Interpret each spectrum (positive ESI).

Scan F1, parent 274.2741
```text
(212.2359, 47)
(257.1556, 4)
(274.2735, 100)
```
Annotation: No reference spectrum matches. Formula candidates: C16H36NO2+, score 0.41. It comes off at 0.7 min.

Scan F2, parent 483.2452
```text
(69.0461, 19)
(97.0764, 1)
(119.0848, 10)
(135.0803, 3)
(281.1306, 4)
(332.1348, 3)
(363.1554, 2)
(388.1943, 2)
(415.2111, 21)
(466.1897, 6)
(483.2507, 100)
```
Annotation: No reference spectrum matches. Formula: undetermined. Small ions: 119.0848 C9H11+, 97.0764 C5H9N2+. It comes off at 0.8 min.

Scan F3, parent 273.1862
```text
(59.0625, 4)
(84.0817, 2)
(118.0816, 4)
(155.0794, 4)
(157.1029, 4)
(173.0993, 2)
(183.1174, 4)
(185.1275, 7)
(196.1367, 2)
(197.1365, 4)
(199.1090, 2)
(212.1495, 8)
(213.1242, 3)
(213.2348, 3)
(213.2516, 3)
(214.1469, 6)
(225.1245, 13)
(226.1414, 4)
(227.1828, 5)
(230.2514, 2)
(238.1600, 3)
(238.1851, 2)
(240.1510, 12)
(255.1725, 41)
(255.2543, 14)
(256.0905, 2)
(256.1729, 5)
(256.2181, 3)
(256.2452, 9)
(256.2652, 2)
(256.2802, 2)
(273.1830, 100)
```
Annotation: [M+H]+ of C18H24O2; best candidate, uncertain: Galaxolidone, CC1COC(=O)c2cc3c(cc21)C(C)(C)C(C)C3(C)C. It comes off at 1.2 min.

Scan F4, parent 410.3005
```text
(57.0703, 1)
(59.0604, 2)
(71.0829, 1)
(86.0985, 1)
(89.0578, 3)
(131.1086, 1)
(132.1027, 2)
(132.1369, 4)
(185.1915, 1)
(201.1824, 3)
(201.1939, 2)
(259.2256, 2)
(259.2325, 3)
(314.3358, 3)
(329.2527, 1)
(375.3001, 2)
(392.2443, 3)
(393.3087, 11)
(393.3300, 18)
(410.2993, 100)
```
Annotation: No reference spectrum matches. Formula: undetermined. Small ions: 132.1027 C6H14NO2+, 59.0604 C2H7N2+, 57.0703 C4H9+. It comes off at 1.2 min.

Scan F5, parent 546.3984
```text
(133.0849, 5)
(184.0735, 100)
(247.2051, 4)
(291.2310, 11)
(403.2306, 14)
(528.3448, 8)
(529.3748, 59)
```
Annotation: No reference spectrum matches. Formula candidates: C29H56NO8+, score 0.80. If right, neutral C29H52O8, [M+NH4]+. Assuming C29H56NO8+: fragments: 529.3748 C29H53O8+, 403.2306 C20H35O8+, 291.2310 C19H31O2+, 247.2051 C17H27O+. It comes off at 1.5 min.

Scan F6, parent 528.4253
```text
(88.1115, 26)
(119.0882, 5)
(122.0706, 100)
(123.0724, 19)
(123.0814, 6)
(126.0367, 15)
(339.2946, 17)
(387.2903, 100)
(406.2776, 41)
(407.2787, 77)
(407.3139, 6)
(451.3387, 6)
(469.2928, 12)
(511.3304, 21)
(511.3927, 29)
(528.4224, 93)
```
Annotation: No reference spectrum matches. Formula: undetermined. Small ions: 123.0814 C8H11O+, 122.0706 C6H8N3+, 88.1115 C5H14N+. It comes off at 1.6 min.

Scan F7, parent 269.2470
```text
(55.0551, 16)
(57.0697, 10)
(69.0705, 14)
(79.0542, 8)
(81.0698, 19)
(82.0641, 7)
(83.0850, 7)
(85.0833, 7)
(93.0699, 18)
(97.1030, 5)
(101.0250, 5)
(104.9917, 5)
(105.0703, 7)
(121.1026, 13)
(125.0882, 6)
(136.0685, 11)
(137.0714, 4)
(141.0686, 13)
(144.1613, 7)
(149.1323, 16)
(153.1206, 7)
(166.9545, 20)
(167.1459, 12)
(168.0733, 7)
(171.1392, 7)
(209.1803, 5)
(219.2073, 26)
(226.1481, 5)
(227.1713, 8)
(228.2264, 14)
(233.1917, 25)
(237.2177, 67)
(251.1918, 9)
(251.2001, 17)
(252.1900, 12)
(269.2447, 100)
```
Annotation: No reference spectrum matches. Formula: undetermined. Small ions: 83.0850 C6H11+, 81.0698 C6H9+, 69.0705 C5H9+, 57.0697 C4H9+, 55.0551 C4H7+. It comes off at 1.8 min.

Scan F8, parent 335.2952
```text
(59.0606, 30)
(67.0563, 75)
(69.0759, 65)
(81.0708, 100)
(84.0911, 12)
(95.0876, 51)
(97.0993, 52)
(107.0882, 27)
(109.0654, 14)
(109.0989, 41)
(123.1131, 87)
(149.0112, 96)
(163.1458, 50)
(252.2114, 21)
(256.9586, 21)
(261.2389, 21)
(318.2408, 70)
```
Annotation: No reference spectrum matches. Formula: undetermined. Small ions: 109.0654 C7H9O+, 81.0708 C6H9+, 59.0606 C2H7N2+. It comes off at 2.0 min.

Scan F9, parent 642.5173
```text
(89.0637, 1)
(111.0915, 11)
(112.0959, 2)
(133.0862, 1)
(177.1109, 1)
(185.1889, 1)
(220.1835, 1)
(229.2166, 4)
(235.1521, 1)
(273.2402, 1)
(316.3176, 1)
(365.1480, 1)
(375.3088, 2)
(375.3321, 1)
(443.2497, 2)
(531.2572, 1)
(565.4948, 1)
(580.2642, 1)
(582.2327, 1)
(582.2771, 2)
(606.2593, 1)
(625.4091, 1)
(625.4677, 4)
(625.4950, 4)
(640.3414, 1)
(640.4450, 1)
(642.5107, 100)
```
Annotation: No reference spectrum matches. Formula: undetermined. Small ions: 133.0862 C6H13O3+, 111.0915 C6H11N2+. It comes off at 2.1 min.

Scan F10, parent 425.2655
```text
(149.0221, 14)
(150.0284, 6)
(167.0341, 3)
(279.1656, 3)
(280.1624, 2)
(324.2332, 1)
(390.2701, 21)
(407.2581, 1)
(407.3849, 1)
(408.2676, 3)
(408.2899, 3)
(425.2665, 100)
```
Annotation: Ion formula probably C25H38NaO4+. This ion alone may not settle the call. It comes off at 2.1 min.

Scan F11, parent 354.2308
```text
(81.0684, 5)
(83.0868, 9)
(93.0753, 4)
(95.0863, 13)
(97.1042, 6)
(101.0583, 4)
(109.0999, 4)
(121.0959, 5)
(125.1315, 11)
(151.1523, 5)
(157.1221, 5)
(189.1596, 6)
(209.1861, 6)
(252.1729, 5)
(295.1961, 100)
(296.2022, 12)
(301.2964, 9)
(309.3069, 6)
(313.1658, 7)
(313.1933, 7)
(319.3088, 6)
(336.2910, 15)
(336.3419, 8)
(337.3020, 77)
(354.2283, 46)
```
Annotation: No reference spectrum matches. Formula: undetermined. Small ions: 125.1315 C9H17+, 95.0863 C7H11+. It comes off at 2.3 min.

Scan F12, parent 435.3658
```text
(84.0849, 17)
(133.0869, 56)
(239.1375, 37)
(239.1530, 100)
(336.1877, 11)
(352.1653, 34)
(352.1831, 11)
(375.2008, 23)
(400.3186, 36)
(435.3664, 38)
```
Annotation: Ion formula probably C24H51O6+. This scan alone may not settle the call. It comes off at 2.5 min.

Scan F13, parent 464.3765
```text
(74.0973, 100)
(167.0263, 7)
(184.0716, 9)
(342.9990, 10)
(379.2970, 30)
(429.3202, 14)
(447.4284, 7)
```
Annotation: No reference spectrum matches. Formula candidates: C28H50NO4+, score 0.25. Small ions: 74.0973 C4H12N+. It comes off at 2.8 min.

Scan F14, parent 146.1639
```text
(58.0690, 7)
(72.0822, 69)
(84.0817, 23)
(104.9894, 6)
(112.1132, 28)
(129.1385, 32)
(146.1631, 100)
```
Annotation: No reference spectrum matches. Formula: undetermined. Small ions: 129.1385 C7H17N2+. It comes off at 2.9 min.

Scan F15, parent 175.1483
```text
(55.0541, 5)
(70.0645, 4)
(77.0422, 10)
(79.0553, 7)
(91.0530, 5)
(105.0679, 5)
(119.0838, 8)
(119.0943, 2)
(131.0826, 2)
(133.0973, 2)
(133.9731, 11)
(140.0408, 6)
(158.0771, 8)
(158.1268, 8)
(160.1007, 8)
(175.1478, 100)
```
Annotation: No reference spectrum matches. Formula: undetermined. Small ions: 55.0541 C4H7+. It comes off at 3.0 min.

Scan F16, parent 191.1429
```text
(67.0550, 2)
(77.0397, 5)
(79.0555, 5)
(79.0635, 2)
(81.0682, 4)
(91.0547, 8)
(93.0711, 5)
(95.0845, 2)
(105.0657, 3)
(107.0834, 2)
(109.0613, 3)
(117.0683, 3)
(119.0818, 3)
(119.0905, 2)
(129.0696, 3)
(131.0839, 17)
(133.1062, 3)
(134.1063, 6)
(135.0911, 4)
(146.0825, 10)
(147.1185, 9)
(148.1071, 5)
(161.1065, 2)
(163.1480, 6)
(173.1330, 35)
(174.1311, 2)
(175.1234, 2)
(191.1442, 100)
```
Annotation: Ion formula C13H19O+; adduct and structure open. May be an in-source fragment. It comes off at 3.0 min.

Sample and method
Species: Homo sapiens
Strain: HuH-7 Lok
Treatment: oleic acid 200 uM
Medium: delipidated serum DMEM
Genotype: non-targeting shRNA control
Material: cultured hepatoma cells
Method: positive mode QTOF lipidomics
Time: 24 h
Project: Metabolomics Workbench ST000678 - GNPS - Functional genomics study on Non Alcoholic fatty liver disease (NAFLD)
